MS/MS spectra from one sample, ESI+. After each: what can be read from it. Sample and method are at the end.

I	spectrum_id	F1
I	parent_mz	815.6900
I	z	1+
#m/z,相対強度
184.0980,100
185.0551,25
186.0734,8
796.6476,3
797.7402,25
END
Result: Tentatively the lipid SM 42:2;O2 (C47H93N2O6P, [M+H]+). The selected precursor is its M+2 isotope peak. (p = 0.51). RT 23.1 min.

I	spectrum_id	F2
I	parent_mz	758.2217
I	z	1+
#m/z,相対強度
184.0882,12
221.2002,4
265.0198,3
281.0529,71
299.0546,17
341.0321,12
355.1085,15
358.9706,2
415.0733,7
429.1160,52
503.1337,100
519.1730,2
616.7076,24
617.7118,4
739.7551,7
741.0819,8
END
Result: Reads as siloxane background ion. This scan alone may not settle the call. (p = 0.93). RT 22.8 min.

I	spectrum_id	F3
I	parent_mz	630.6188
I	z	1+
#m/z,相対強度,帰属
252.2693,13,C17H34N+
264.2689,100,C18H34N+
282.2797,20,C18H36NO+
612.6094,2,
END
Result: Tentatively the lipid Cer 42:2;O2 (C42H81NO3, [M+H-H2O]+). (p = 0.67). RT 24.4 min.

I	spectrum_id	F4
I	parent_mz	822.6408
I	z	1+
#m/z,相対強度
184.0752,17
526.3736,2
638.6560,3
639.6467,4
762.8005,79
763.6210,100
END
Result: Ion formula probably C48H89NO7P+. This scan alone may not settle the call. RT 22.8 min.

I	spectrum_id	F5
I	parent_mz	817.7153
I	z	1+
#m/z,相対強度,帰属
184.0762,100,C12H10NO+
185.0336,4,
757.6136,3,
799.1702,3,
799.8427,16,
817.7194,36,C47H98N2O6P+ (precursor)
END
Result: C47H98N2O6P+; most likely C47H97N2O6P as [M+H]+. No structure assigned. Likely class: Sphingolipids. This scan alone may not settle the call. (p = 0.82). RT 24.6 min.

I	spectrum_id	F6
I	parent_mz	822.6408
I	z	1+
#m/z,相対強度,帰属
125.0001,4,
146.9822,4,
184.0737,100,C5H15NO4P+
185.0773,2,
638.5861,4,C43H76NO2+
639.5897,33,C47H75+
640.5932,4,
763.5826,13,
END
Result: Tentatively the lipid PC O-40:5 (C48H88NO7P, [M+H]+). (p = 0.56). RT 22.8 min.

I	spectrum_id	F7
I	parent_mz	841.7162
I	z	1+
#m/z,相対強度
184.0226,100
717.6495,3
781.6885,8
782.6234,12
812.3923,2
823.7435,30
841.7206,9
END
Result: Ion formula probably C49H98N2O6P+. This scan alone may not settle the call. RT 24.1 min.

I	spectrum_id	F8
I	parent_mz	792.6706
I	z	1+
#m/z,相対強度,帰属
252.2695,13,C17H34N+
264.2690,100,C18H34N+
265.2724,10,
282.2798,13,C18H36NO+
612.6102,2,
614.6252,4,C42H80NO+
630.6204,2,
END
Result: Probably HexCer 42:2;O2, C48H91NO8, as [M+H-H2O]+. (p = 0.82). RT 23.4 min.

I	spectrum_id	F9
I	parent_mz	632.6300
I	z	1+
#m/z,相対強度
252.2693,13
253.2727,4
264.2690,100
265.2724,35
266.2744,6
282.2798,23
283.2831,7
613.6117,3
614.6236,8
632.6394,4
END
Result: Reads as inorganic or metal-containing ion. This scan alone may not settle the call. (p = 0.77). RT 24.4 min.

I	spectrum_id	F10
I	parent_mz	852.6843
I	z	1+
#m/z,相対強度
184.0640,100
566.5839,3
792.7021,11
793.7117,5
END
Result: Probably PC 42:2, C50H96NO8P, as [M+H-H2O]+. This scan alone may not settle the call. (p = 0.72). RT 23.9 min.

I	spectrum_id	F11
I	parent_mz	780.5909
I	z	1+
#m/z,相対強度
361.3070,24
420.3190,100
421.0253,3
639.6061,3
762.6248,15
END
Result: Ion formula probably C45H83NO7P+. RT 23.0 min.

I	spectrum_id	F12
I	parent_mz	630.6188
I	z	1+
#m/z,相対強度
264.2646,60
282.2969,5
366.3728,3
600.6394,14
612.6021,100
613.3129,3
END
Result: Ion formula probably C42H80NO2+. This scan alone may not settle the call. RT 24.4 min.

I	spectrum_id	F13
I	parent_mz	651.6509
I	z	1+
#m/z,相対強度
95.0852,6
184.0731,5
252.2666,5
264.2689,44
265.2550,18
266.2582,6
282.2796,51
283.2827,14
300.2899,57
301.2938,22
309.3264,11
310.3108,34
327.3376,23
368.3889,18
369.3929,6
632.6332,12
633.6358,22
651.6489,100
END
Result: Reads as inorganic or metal-containing ion. This scan alone may not settle the call. (p = 0.78). RT 23.9 min.

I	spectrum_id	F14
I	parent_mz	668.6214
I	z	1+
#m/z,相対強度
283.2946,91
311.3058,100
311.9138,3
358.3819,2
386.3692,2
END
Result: Ion formula probably C41H82NO5+. Much of the strong signal is not assigned to this ion. RT 23.6 min.

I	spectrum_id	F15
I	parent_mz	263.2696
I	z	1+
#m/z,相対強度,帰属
104.9923,7,
132.1385,100,C7H18NO+
245.2271,2,
END
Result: Ion formula probably C14H35N2O2+. (p = 0.74). RT 24.5 min.

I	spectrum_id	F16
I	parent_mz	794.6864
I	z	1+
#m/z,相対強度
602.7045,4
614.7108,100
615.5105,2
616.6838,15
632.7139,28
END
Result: Composition C48H92NO7+; not identified further. This scan alone may not settle the call. Much of the strong signal is not assigned to this ion. RT 24.4 min.

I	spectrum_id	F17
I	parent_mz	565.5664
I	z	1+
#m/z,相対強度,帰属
281.2960,23,C18H37N2+
282.2798,98,C18H36NO+
299.3065,34,C18H39N2O+
309.3272,23,C20H41N2+
310.3112,100,C20H40NO+
327.3377,33,C20H43N2O+
565.5680,2,C36H73N2O2+ (precursor)
END
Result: [M+H]+ of C36H72N2O2; probably N-[2-(hexadecanoylamino)ethyl]octadecanamide, CCCCCCCCCCCCCCCCCC(=O)NCCNC(=O)CCCCCCCCCCCCCCC or a near isomer. Likely class: Fatty Acyls. (p = 0.73). RT 22.8 min.
Chance of each structure for C36H72N2O2 [M+H]+: N-[2-(hexadecanoylamino)ethyl]octadecanamide, CCCCCCCCCCCCCCCCCC(=O)NCCNC(=O)CCCCCCCCCCCCCCC (73%) | none of these (27%)

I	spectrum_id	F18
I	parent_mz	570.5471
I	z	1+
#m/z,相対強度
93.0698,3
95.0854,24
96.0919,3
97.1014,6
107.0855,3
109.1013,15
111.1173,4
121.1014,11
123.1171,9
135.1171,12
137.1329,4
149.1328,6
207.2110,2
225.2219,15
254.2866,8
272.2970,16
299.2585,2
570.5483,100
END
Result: By mass alone: 149.1328 C11H17+, 137.1329 C10H17+, 135.1171 C10H15+, 123.1171 C9H15+, 121.1014 C9H13+, 111.1173 C8H15+, 109.1013 C8H13+, 107.0855 C8H11+, 97.1014 C7H13+, 95.0854 C7H11+, 93.0698 C7H9+. RT 22.7 min.

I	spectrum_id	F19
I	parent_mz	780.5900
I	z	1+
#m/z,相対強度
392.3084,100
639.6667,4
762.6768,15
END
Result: Tentatively the lipid PE 40:3 (C45H84NO8P, [M+H-H2O]+). (p = 0.68). RT 22.7 min.

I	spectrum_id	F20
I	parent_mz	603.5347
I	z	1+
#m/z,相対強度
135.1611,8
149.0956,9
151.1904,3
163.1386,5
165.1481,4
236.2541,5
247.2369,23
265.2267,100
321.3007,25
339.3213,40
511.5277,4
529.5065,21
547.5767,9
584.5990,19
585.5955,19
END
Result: Ion formula probably C39H71O4+. RT 23.4 min.

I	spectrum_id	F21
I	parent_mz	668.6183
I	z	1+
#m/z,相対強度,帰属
283.2638,98,C18H35O2+
311.2950,100,C20H39O2+
668.6194,23,C41H82NO5+ (precursor)
END
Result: Ion formula probably C41H82NO5+. RT 23.8 min.

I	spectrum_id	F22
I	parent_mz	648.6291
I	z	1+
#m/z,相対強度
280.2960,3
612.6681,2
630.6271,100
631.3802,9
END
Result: Composition C42H82NO3+; not identified further. This scan alone may not settle the call. RT 24.6 min.

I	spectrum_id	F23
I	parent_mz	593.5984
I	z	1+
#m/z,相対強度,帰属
309.3275,28,C20H41N2+
310.3112,100,C20H40NO+
311.3147,6,
327.3377,49,C20H43N2O+
328.3414,3,
593.6002,2,C38H77N2O2+ (precursor)
END
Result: [M+H]+ of C38H76N2O2; probably CCCCCCCCCCCCCCCCCC(=O)NCCNC(=O)CCCCCCCCCCCCCCCCC or a near isomer. Likely class: Fatty Acyls. (p = 0.75). RT 23.9 min.
Chance of each structure for C38H76N2O2 [M+H]+: CCCCCCCCCCCCCCCCCC(=O)NCCNC(=O)CCCCCCCCCCCCCCCCC (75%) | none of these (25%)

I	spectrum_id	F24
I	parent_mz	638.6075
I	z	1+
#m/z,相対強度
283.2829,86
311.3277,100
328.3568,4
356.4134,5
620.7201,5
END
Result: Ion formula probably C40H80NO4+. Much of the strong signal is not assigned to this ion. RT 23.8 min.

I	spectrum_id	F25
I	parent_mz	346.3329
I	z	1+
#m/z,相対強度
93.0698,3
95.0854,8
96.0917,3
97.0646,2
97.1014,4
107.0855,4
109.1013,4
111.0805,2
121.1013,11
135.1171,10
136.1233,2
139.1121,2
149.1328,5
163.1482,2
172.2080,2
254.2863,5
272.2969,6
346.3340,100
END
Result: Formula candidates: C20H44NO3+ 0.22. By mass alone: 139.1121 C9H15O+, 135.1171 C10H15+, 121.1013 C9H13+, 111.0805 C7H11O+, 109.1013 C8H13+, 107.0855 C8H11+, 97.1014 C7H13+, 97.0646 C6H9O+, 95.0854 C7H11+, 93.0698 C7H9+. RT 22.7 min.

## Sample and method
Organism or sample type: Homo sapiens
Acquired on: LTQ Velos ETD
Material: blood plasma
Method: LC-MS/MS lipidomics, positive mode
Study: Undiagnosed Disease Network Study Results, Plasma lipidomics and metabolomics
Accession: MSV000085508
